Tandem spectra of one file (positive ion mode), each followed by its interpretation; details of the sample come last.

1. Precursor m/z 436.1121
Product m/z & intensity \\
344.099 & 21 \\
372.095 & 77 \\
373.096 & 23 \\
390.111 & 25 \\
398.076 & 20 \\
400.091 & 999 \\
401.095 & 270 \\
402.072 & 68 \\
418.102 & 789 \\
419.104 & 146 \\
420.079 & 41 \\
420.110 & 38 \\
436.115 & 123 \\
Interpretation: Neutral losses: H2O to 418.102, 2 H2O to 400.091. RT 229 s.

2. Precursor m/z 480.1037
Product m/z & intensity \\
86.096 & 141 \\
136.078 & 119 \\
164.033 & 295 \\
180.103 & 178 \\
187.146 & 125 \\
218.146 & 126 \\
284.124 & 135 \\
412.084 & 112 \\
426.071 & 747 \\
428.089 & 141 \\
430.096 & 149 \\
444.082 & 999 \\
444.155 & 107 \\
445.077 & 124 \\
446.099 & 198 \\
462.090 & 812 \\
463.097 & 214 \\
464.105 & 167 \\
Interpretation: Best ion formula, uncertain: C22H23ClNO9+. Estimated probability 0.55. RT 229 s.
Assigned peaks: m/z 462.090 C22H21ClNO8+ (loss of H2O); m/z 444.082 C22H19ClNO7+ (loss of 2 H2O); m/z 426.071 C22H17ClNO6+ (loss of 3 H2O); m/z 284.124 C14H20O6+•; m/z 164.033 C8H6NO3+; m/z 86.096 C5H12N+

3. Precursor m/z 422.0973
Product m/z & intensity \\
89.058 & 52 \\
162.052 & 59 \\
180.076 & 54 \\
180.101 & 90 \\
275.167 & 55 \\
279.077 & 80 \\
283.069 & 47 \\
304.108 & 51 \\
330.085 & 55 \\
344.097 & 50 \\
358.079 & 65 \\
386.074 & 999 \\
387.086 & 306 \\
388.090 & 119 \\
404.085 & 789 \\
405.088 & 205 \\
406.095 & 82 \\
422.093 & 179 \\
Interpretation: Low-mass fragments fit 89.058 C4H9O2+. Candidate ion formulas, none certain: C21H16N3O7+ 0.16. RT 230 s.

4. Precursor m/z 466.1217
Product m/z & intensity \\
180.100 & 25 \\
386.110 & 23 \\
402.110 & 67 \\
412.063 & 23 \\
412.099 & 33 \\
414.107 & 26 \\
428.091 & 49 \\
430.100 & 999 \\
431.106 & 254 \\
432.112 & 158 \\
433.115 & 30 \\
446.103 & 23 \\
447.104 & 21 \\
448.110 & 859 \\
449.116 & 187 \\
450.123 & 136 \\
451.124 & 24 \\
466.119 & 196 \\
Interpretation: Neutral losses: H2O to 448.110, 2 H2O to 430.100. RT 231 s.

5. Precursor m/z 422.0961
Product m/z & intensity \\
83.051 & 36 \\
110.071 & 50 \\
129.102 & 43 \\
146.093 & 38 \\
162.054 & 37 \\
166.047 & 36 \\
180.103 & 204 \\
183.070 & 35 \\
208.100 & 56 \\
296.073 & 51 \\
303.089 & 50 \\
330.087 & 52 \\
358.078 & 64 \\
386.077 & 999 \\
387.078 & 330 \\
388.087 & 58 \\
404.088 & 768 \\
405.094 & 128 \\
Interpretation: Best ion formula, uncertain: C21H16N3O7+. Estimated probability 0.66. RT 232 s.
Assigned peaks: m/z 405.094 C21H15N3O6+•; m/z 404.088 C21H14N3O6+ (loss of H2O); m/z 386.077 C21H12N3O5+ (loss of 2 H2O); m/z 330.087 C19H12N3O3+ (loss of C2H4O4); m/z 110.071 C5H8N3+

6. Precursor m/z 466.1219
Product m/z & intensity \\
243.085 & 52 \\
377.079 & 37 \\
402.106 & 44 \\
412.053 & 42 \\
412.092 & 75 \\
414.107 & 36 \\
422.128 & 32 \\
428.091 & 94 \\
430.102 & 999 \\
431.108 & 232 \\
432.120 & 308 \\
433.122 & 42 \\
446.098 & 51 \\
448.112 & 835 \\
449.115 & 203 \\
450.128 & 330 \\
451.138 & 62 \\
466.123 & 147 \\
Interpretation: Neutral losses: H2O to 448.112, 2 H2O to 430.102. Candidate ion formulas, none certain: C23H20N3O8+ 0.31. RT 233 s.

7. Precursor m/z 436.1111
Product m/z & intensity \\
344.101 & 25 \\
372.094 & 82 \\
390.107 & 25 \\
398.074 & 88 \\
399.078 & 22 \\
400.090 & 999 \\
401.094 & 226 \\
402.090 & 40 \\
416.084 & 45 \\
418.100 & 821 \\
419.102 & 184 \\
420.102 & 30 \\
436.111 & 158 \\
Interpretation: Neutral losses: H2O to 418.100, 2 H2O to 400.090. RT 234 s.

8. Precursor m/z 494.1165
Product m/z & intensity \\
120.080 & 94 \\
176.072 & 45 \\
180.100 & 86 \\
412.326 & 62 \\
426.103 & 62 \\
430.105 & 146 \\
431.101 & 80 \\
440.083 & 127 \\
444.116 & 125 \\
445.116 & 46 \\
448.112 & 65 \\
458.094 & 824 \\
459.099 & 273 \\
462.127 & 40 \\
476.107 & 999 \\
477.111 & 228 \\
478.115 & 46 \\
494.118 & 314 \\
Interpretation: Neutral losses: H2O to 476.107, 2 H2O to 458.094. Candidate ion formulas, none certain: C25H18F2N3O6+ 0.20. RT 236 s.

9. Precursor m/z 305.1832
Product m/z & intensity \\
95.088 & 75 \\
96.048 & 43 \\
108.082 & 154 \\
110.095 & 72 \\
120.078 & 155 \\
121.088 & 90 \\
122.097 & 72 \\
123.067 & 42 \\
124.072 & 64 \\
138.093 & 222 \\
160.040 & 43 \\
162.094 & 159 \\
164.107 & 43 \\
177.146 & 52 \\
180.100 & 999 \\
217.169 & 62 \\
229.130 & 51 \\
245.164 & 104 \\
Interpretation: Ion formula C17H25N2O3+; adduct and structure open. This scan alone may not settle the call. Estimated probability 0.91. RT 236 s.
Assigned peaks: m/z 245.164 C15H21N2O+ (loss of C2H4O2); m/z 217.169 C14H21N2+ (loss of C3H4O3); m/z 180.100 C10H14NO2+ (loss of C7H11NO); m/z 164.107 C10H14NO+ (loss of C7H11NO2); m/z 160.040 C9H6NO2+ (loss of C8H19NO); m/z 122.097 C8H12N+ (loss of C9H13NO3); m/z 110.095 C7H12N+ (loss of C10H13NO3)

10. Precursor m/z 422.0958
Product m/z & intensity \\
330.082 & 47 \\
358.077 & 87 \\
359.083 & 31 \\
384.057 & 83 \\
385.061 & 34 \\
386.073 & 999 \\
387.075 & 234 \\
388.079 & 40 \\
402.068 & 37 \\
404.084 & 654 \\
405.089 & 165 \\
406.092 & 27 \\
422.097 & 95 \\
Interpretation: Best ion formula, uncertain: C21H16N3O7+. Estimated probability 0.66. RT 237 s.
Assigned peaks: m/z 422.097 C21H16N3O7+ precursor; m/z 404.084 C21H14N3O6+ (loss of H2O); m/z 386.073 C21H12N3O5+ (loss of 2 H2O)

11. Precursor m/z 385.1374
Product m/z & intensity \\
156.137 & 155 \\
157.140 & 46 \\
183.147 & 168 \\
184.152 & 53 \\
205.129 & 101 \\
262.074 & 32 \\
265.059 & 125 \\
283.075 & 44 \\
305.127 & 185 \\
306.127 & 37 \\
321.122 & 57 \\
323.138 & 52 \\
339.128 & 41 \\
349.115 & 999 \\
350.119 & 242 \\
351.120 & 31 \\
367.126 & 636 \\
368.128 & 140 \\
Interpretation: Neutral losses: H2O to 367.126, 2 H2O to 349.115. Candidate ion formulas, none certain: C18H20F3N2O4+ 0.28. RT 237 s.

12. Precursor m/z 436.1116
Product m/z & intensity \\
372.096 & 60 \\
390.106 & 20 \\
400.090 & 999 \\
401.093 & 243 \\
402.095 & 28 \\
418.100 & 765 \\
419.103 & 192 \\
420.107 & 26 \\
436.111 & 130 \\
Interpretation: Neutral losses: H2O to 418.100, 2 H2O to 400.090. RT 240 s.

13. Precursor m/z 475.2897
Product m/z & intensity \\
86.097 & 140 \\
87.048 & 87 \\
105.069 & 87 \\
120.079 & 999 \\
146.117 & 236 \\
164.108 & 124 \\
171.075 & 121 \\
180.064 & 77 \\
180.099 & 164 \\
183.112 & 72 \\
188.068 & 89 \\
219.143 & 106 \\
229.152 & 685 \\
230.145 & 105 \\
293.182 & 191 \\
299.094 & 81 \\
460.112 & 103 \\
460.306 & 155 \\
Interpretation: C25H39N4O5+; most likely C25H38N4O5 as [M+H]+. No structure assigned. This scan alone may not settle the call. Estimated probability 0.89. RT 241 s.
Structure candidates for C25H38N4O5 [M+H]+, most likely first: CCC(C)C(NC(=O)C1CCCN1C(=O)C(Cc1ccccc1)NC(=O)C(N)C(C)C)C(=O)O (in silico) 0.10; CC(C)CC(NC(=O)C1CCCN1C(=O)C(Cc1ccccc1)NC(=O)C(N)C(C)C)C(=O)O (in silico) 0.04; none of these 0.86
Assigned peaks: m/z 293.182 C11H25N4O5+ (loss of C14H14); m/z 229.152 C11H21N2O3+; m/z 219.143 C8H19N4O3+; m/z 183.112 C9H15N2O2+; m/z 180.064 C9H10NO3+; m/z 171.075 C7H11N2O3+; m/z 146.117 C7H16NO2+; m/z 105.069 C8H9+; m/z 86.097 C5H12N+

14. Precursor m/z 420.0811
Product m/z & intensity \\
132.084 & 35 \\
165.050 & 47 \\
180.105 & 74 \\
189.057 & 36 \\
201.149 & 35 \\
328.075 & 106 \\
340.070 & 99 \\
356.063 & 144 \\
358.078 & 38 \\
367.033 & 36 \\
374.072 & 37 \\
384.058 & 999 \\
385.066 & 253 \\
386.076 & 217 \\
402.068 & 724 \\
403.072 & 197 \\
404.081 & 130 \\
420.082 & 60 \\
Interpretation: Best ion formula, uncertain: C21H14N3O7+. Estimated probability 0.81. RT 242 s.
Assigned peaks: m/z 420.082 C21H14N3O7+ precursor; m/z 402.068 C21H12N3O6+ (loss of H2O); m/z 385.066 C21H11N3O5+•

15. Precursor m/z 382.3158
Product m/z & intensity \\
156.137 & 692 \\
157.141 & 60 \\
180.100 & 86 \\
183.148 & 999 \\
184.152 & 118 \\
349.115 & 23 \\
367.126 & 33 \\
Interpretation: Best ion formula, uncertain: C20H40N5O2+. This ion alone may not settle the call. Estimated probability 0.83. RT 242 s.
Assigned peaks: m/z 183.148 C10H19N2O+ (loss of C10H21N3O); m/z 156.137 C9H18NO+

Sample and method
Mass spectrometer: Orbitrap Fusion
Run type: blank
Dataset: UC Severity Multiomics MSV000082094
Tags: Ulcerative Colitis, Metaproteomics, Quantitative Proteomics
Repository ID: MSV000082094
